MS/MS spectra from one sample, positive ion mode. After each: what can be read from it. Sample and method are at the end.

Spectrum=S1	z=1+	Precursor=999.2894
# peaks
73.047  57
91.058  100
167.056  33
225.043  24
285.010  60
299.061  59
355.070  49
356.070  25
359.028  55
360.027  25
Reads as siloxane background ion. (p = 0.95). Eluted at 12.6 min.

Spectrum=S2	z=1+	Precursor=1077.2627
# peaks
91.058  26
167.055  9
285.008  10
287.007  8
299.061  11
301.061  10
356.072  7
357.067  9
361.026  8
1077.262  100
No confident formula. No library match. Eluted at 14.6 min.

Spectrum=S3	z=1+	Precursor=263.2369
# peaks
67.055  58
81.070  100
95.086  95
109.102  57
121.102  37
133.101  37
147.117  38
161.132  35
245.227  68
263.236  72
Composition C18H31O+; not identified further. Likely class: Fatty Acyls. (p = 1.00). Eluted at 13.4 min.
Peaks: 263.236: C18H31O+ precursor; 245.227: C18H29+ (loss of H2O); 161.132: C12H17+; 147.117: C11H15+; 133.101: C10H13+; 121.102: C9H13+; 109.102: C8H13+; 95.086: C7H11+; 81.070: C6H9+; 67.055: C5H7+

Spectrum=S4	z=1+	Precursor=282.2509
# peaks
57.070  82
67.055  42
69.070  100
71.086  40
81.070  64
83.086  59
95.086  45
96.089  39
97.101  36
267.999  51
Best ion formula, uncertain: C18H33O2+. What was isolated is the M+1 isotope of that ion. (p = 0.69). Eluted at 12.1 min.

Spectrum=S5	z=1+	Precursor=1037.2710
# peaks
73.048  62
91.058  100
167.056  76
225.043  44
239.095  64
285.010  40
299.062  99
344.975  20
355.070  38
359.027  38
Reads as siloxane background ion. (p = 0.95). Eluted at 13.6 min.

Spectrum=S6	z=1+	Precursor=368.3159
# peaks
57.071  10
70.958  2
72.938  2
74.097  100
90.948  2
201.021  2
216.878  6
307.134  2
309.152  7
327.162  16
Fragments with one fitting formula: 74.097 C4H12N+. Formula candidates: C22H42NO3+ (score 0.27, explains 31%). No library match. Eluted at 11.8 min.

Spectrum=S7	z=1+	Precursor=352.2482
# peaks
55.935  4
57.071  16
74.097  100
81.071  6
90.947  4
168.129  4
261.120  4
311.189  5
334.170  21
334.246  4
Composition C20H34NO4+; not identified further. This scan alone may not settle the call. (p = 0.91). Eluted at 11.9 min.
Peaks: 81.071: C6H9+; 74.097: C4H12N+; 57.071: C4H9+

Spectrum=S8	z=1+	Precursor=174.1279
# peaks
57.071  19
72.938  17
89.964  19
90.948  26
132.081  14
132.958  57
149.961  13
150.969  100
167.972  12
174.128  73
Composition C12H16N+; not identified further. Some main peaks are unassigned, so the spectrum may be mixed. Eluted at 16.9 min.

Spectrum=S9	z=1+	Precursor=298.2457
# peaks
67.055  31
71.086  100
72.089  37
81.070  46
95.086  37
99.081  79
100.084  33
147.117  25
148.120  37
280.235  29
Composition C18H33O3+; not identified further. What was isolated is the M+1 isotope of that ion. (p = 0.95). Eluted at 11.9 min.

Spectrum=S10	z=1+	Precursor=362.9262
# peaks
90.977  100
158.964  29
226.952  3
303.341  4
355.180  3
Reads as salt cluster ion (C5H5O10Na6+). (p = 0.94). Eluted at 15.2 min.

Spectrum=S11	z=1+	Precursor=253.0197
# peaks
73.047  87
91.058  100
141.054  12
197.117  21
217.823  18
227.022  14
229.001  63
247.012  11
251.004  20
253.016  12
Reads as iron adduct ion (FeC7H17O4S+). (p = 0.92). Eluted at 18.0 min.

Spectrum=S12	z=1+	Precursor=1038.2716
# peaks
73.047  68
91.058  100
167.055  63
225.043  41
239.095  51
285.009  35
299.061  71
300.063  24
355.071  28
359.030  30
Reads as siloxane background ion. (p = 0.95). Eluted at 14.2 min.

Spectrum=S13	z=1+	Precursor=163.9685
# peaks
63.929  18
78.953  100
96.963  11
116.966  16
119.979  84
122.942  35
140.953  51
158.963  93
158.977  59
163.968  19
Reads as inorganic or metal-containing ion. (p = 0.80). Eluted at 17.0 min.

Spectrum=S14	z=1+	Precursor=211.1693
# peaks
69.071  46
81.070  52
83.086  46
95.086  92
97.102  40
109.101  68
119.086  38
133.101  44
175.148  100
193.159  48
Probably FA 13:1;O, C13H24O3, as [M+H-H2O]+. (p = 0.74). Eluted at 12.0 min.
Peaks: 193.159: C13H21O+ (loss of H2O); 175.148: C13H19+ (loss of 2 H2O); 133.101: C10H13+ (loss of C3H10O2); 109.101: C8H13+; 97.102: C7H13+; 95.086: C7H11+; 83.086: C6H11+; 81.070: C6H9+; 69.071: C5H9+

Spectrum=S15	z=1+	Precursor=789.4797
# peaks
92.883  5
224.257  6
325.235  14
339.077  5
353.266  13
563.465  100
Tentatively the lipid SQDG 30:0 (C39H74O12S, [M+Na]+). (p = 0.52). Eluted at 15.1 min.
Peaks: 325.235: C17H34NaO4+

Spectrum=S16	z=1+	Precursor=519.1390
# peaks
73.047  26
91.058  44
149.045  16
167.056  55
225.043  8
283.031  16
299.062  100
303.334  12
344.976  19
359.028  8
Reads as siloxane background ion. (p = 0.95). Eluted at 14.4 min.

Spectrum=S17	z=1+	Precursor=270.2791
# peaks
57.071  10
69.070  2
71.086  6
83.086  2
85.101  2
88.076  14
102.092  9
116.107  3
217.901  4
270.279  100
[M+H]+ of C17H35NO; a weak lead is Heptadecanamide, CCCCCCCCCCCCCCCCC(N)=O or something close to it. Likely class: Fatty Acyls. (p = 0.58). Eluted at 12.7 min.
Peaks: 270.279: C17H36NO+ precursor; 116.107: C6H14NO+; 102.092: C5H12NO+; 88.076: C4H10NO+; 85.101: C6H13+; 83.086: C6H11+; 71.086: C5H11+; 69.070: C5H9+; 57.071: C4H9+
Chance of each structure for C17H35NO [M+H]+: Heptadecanamide, CCCCCCCCCCCCCCCCC(N)=O 0.58; something else 0.42

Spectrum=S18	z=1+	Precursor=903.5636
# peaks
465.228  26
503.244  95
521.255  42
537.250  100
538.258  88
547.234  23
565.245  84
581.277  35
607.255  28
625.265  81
[M+H]+ of C55H74N4O7; a weak lead is C=Cc1c(C)c2cc3nc(c4c5nc(cc6[nH]c(cc1[nH]2)c(C)c6CC)C(C)=C5C(=O)OC4(O)C(=O)OC)C(CCC(=O)OCC=C(C)CCCC(C)CCCC(C)CCCC(C)C)C3C or something close to it. Likely class: Tetrapyrroles and derivatives. (p = 0.61). Eluted at 14.4 min.
Peaks: 581.277: C34H37N4O5+; 565.245: C33H33N4O5+; 547.234: C33H31N4O4+; 538.258: C29H36N3O7+; 537.250: C32H33N4O4+; 465.228: C28H33O6+
Chance of each structure for C55H74N4O7 [M+H]+: C=Cc1c(C)c2cc3nc(c4c5nc(cc6[nH]c(cc1[nH]2)c(C)c6CC)C(C)=C5C(=O)OC4(O)C(=O)OC)C(CCC(=O)OCC=C(C)CCCC(C)CCCC(C)CCCC(C)C)C3C 0.61; something else 0.39

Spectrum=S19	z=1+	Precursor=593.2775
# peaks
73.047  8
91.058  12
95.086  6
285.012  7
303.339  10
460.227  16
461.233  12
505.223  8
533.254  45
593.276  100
Fragments with one fitting formula: 95.086 C7H11+. No confident formula. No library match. Eluted at 12.8 min.

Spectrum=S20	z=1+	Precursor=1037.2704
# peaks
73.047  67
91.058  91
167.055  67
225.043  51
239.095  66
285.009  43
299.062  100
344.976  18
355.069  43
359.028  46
Reads as siloxane background ion. (p = 0.95). Eluted at 15.0 min.

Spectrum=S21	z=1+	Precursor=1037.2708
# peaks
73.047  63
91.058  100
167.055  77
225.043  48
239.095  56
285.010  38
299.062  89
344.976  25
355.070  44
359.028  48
Reads as siloxane background ion. (p = 0.95). Eluted at 14.3 min.

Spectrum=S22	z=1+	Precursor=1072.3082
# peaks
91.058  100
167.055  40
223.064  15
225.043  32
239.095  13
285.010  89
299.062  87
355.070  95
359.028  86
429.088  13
Reads as siloxane background ion. (p = 0.95). Eluted at 14.1 min.

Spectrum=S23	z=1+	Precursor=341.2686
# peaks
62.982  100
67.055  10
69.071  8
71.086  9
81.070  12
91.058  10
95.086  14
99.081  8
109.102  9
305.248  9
Likely formula C20H36O4 ([M+H]+, ion C20H37O4+). Some main peaks are unassigned, so the spectrum may be mixed. Eluted at 11.8 min.

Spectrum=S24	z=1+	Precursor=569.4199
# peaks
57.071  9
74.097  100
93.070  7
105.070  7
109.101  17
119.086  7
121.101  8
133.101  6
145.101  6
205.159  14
Fragments with one fitting formula: 133.101 C10H13+, 121.101 C9H13+, 119.086 C9H11+, 109.101 C8H13+, 105.070 C8H9+, 93.070 C7H9+, 74.097 C4H12N+. No confident formula. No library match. Eluted at 14.1 min.

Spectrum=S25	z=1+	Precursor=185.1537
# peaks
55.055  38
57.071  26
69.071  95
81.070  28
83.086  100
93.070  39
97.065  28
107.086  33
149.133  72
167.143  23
[M+H]+ of C11H20O2; probably delta-Undecalactone, CCCCCCC1CCCC(=O)O1 or a near isomer. (p = 0.80). Eluted at 11.8 min.
Peaks: 167.143: C11H19O+ (loss of H2O); 149.133: C11H17+ (loss of 2 H2O); 107.086: C8H11+ (loss of C3H10O2); 97.065: C6H9O+ (loss of C5H12O); 93.070: C7H9+ (loss of C4H12O2); 83.086: C6H11+; 81.070: C6H9+; 69.071: C5H9+; 57.071: C4H9+; 55.055: C4H7+
Chance of each structure: delta-Undecalactone, CCCCCCC1CCCC(=O)O1 as [M+H]+ 0.31; 11-hydroxyundecanoic acid, O=C(O)CCCCCCCCCCO as [M+H-H2O]+ 0.06; CCCCCCC1(C)CCC(=O)O1 as [M+H]+ 0.04; something else 0.59

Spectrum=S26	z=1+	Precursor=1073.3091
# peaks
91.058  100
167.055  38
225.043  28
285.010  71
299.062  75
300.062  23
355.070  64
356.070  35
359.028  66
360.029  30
Reads as siloxane background ion. (p = 0.95). Eluted at 12.9 min.

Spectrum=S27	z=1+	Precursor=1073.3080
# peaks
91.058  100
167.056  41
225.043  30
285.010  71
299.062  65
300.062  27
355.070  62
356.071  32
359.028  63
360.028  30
Reads as siloxane background ion. (p = 0.95). Eluted at 15.0 min.

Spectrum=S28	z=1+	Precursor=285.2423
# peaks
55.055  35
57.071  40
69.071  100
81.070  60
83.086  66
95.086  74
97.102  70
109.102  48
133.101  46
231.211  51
Composition C17H33O3+; not identified further. Likely class: Fatty Acyls. (p = 1.00). Eluted at 11.7 min.
Peaks: 231.211: C17H27+ (loss of 3 H2O); 133.101: C10H13+; 109.102: C8H13+; 97.102: C7H13+; 95.086: C7H11+; 83.086: C6H11+; 81.070: C6H9+; 69.071: C5H9+; 57.071: C4H9+; 55.055: C4H7+

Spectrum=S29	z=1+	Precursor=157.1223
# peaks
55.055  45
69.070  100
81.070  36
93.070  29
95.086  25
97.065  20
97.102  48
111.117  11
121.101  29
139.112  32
[M+H]+ of C9H16O2; a weak lead is Delta-nonalactone, CCCCC1CCCC(=O)O1 or something close to it. Likely class: Lactones. (p = 0.50). Eluted at 11.8 min.
Peaks: 139.112: C9H15O+ (loss of H2O); 121.101: C9H13+ (loss of 2 H2O); 111.117: C8H15+ (loss of CH2O2); 97.102: C7H13+ (loss of C2H4O2); 97.065: C6H9O+ (loss of C3H8O); 95.086: C7H11+ (loss of C2H6O2); 93.070: C7H9+ (loss of C2H8O2); 81.070: C6H9+ (loss of C3H8O2); 69.070: C5H9+ (loss of C4H8O2); 55.055: C4H7+
Chance of each structure for C9H16O2 [M+H]+: Delta-nonalactone, CCCCC1CCCC(=O)O1 0.28; -Nonanolactone, CCCCCC1CCC(=O)O1 0.14; 3-Methyl-4-octanolide, CCCCC1OC(=O)CC1C 0.05; 4-Hydroxynonenal, CCCCCC(O)C=CC=O 0.03; something else 0.50

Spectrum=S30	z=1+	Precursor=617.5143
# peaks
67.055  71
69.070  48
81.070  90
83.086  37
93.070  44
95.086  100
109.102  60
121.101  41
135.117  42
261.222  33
Best ion formula, uncertain: C39H69O5+. Eluted at 13.3 min.
Peaks: 261.222: C18H29O+; 135.117: C10H15+; 121.101: C9H13+; 109.102: C8H13+; 95.086: C7H11+; 93.070: C7H9+; 83.086: C6H11+; 81.070: C6H9+; 69.070: C5H9+; 67.055: C5H7+

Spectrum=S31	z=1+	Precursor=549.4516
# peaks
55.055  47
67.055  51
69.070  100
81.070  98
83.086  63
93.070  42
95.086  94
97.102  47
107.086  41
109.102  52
Likely formula C34H60O5 ([M+H]+, ion C34H61O5+). (p = 0.85). Eluted at 11.7 min.
Peaks: 109.102: C8H13+; 107.086: C8H11+; 97.102: C7H13+; 95.086: C7H11+; 93.070: C7H9+; 83.086: C6H11+; 81.070: C6H9+; 69.070: C5H9+; 67.055: C5H7+; 55.055: C4H7+

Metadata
Organism or sample type: Phormidium molle SAG 26.99
Acquired on: Q Exactive HF
This injection: method: C18 reverse phase, positive ESI, Q Exactive HF; extract: solid-phase extraction of supernatant; material: culture supernatant (SPE)
Title: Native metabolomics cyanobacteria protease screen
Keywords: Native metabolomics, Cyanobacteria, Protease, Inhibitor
